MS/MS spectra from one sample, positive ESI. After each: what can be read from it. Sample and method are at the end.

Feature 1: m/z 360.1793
strong (>30%): 163.0755 [C10H11O2+ (loss of C10H15NO3)]
medium (5-30%): 105.0350 [C7H5O+] 106.0850 [C4H12NO2+] 141.0512 157.0851 [C8H13O3+] 164.0811 174.9344 181.0573 184.9859 189.0588 225.0846 227.0186 227.0606 230.0513 231.0959 245.0648 249.0586 256.1016 282.0843 297.1052 326.0073 337.0919
Result: Best ion formula, uncertain: C20H26NO5+. A better scan would help confirm this. It comes off at 94 s.

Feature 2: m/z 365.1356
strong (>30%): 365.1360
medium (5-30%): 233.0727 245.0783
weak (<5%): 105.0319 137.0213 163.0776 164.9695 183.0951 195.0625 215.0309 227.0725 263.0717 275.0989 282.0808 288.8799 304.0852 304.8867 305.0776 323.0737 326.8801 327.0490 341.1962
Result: Ion formula C20H22NaO5+; adduct and structure open. This ion alone may not settle the call. It comes off at 82 s.

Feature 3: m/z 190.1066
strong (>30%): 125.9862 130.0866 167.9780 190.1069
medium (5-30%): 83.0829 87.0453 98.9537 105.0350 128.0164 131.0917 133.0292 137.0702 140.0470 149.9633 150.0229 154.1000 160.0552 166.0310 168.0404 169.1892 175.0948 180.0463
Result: Best ion formula, uncertain: C8H16NO4+. A better scan would help confirm this. Much of the strong signal is not assigned to this ion. It comes off at 111 s.

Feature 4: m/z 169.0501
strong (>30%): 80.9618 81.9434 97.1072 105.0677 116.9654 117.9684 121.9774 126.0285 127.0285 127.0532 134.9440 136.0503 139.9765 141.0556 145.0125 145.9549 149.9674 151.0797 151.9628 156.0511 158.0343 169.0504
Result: Best ion formula, uncertain: C8H9O4+. A better scan would help confirm this. Much of the strong signal is not assigned to this ion. It comes off at 98 s.

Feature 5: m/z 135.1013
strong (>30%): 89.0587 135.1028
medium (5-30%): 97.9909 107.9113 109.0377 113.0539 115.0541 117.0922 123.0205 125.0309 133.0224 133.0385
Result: Best ion formula, uncertain: C6H15O3+. It comes off at 88 s.

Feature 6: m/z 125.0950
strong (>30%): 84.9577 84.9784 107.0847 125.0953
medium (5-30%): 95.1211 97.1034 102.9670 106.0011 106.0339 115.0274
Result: Best ion formula, uncertain: C8H13O+. A better scan would help confirm this. It comes off at 100 s.

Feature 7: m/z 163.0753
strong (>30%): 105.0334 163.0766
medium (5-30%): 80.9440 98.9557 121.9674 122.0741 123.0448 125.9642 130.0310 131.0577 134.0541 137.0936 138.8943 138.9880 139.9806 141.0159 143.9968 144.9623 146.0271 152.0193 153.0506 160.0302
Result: Best ion formula, uncertain: C10H11O2+. Much of the strong signal is not assigned to this ion. It comes off at 87 s.

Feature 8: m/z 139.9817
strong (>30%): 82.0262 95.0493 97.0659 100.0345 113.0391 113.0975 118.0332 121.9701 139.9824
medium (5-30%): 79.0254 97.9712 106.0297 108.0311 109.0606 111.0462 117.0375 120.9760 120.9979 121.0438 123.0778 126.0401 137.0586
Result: Mass differences fit H2O to 121.9701, C2H2O to 97.9712. It comes off at 108 s.

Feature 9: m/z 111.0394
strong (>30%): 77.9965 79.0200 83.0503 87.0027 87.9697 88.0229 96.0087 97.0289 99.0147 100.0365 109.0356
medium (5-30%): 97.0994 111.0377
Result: Not annotated. It comes off at 111 s.

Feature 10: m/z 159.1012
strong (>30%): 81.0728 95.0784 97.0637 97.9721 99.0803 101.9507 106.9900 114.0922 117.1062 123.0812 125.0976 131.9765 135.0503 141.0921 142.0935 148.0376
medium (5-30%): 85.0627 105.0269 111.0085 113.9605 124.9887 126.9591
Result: Best ion formula, uncertain: C8H15O3+. Much of the strong signal is not assigned to this ion. It comes off at 108 s.

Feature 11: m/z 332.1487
strong (>30%): 149.0603 [C9H9O2+ (loss of C9H13NO3)]
medium (5-30%): 94.9834 105.0310 113.8989 137.0539 146.0582 150.0629 160.9872 163.0700 167.0692 [C9H11O3+ (loss of C9H11NO2)] 168.0765 173.0488 195.0791 [C14H11O+ (loss of C4H11NO4)] 196.0467 215.0659 230.0421 249.0020 249.0554 259.0466 293.0104 315.1220 [C18H19O5+ (loss of NH3)] 319.0801
Result: Best ion formula, uncertain: C18H22NO5+. A better scan would help confirm this. It comes off at 83 s.

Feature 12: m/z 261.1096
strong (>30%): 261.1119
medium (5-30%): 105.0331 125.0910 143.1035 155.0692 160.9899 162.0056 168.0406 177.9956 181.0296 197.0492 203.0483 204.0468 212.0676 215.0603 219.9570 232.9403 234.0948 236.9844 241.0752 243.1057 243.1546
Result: Best ion formula, uncertain: C13H18NaO4+. This ion alone may not settle the call. Much of the strong signal is not assigned to this ion. It comes off at 87 s.

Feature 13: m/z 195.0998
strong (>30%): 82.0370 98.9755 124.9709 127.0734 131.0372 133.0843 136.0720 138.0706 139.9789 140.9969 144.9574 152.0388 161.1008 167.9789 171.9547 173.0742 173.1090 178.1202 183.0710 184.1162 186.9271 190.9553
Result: Best ion formula, uncertain: C9H16NaO3+. This ion alone may not settle the call. Much of the strong signal is not assigned to this ion. It comes off at 101 s.

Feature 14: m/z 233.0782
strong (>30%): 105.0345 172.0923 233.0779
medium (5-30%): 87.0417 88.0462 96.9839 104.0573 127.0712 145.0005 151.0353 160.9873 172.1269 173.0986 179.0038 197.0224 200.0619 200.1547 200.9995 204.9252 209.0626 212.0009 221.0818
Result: Best ion formula, uncertain: C11H14NaO4+. This ion alone may not settle the call. Much of the strong signal is not assigned to this ion. It comes off at 86 s.

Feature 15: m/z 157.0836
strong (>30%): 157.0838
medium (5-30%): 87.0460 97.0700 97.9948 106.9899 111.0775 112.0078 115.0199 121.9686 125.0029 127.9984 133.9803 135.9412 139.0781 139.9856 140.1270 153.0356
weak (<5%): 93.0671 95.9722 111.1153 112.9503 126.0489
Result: Best ion formula, uncertain: C6H14NaO3+. This ion alone may not settle the call. It comes off at 81 s.

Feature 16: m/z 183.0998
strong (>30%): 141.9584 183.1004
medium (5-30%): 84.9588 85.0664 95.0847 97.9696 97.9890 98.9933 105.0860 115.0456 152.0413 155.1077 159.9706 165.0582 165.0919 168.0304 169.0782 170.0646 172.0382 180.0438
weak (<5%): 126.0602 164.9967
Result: Best ion formula, uncertain: C6H11N6O+. The call may need more than this one scan. It comes off at 91 s.

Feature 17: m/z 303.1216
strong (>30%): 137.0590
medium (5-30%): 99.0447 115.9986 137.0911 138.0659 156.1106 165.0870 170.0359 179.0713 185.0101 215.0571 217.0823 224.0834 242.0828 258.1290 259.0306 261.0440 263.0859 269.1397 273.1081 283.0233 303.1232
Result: Best ion formula, uncertain: C17H19O5+. A better scan would help confirm this. Much of the strong signal is not assigned to this ion. It comes off at 111 s.

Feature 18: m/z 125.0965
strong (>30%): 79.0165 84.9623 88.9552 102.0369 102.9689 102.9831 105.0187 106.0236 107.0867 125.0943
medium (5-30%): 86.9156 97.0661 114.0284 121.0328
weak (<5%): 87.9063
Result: Mass differences fit H2O to 107.0867, C2H4 to 97.0661. Small ions: 107.0867 C8H11+, 97.0661 C6H9O+. It comes off at 95 s.

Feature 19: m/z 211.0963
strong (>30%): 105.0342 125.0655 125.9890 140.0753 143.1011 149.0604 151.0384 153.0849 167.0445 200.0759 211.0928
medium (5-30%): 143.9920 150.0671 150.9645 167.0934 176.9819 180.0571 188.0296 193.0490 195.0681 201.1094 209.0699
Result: Unknown. It comes off at 94 s.

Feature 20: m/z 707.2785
strong (>30%): 365.1373
medium (5-30%): 105.0330 [C7H5O+] 131.0599 183.0977 [C8H16NaO3+] 244.0946 279.9910 294.9944 313.1873 [C13H29O8+] 321.0400 322.7522 363.9848 364.3111 366.1348 373.0723 [C22H13O6+] 379.0483 [C20H11O8+] 380.9862 393.1231 [C28H18NaO+] 409.0534 511.5622 527.4998 534.0176 646.1704
Result: Best ion formula, uncertain: C40H44NaO10+. This ion alone may not settle the call. It comes off at 97 s.

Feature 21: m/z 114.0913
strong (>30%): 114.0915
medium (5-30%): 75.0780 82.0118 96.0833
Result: Best ion formula, uncertain: C6H12NO+. It comes off at 94 s.

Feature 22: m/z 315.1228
strong (>30%): 149.0589 [C9H9O2+ (loss of C9H10O3)]
medium (5-30%): 105.0344 [C7H5O+] 150.0623 157.0824
weak (<5%): 77.0111 151.0646 160.0778 160.9948 165.0155 183.0951 185.1427 186.0744 191.1806 227.0904 [C11H15O5+ (loss of C7H4)] 229.0721 237.2199 255.0017 277.9819 281.1032 291.0635 296.0608 299.1511
Result: Likely Diethylene glycol dibenzoate, O=C(OCCOCCOC(=O)c1ccccc1)c1ccccc1 or a close isomer (C18H18O5, [M+H]+). It comes off at 84 s.
Possible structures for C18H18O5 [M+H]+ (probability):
- Diethylene glycol dibenzoate, O=C(OCCOCCOC(=O)c1ccccc1)c1ccccc1 (43%)
- none of these (57%)

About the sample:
Organism: Homo sapiens
Acquired on: maXis (Bruker Daltonics maXis series)
Preparation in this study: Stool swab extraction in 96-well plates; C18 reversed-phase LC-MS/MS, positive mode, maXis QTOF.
Material: human stool
Project: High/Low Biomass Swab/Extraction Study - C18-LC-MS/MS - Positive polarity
Tags: HighBiomass, LowBiomass
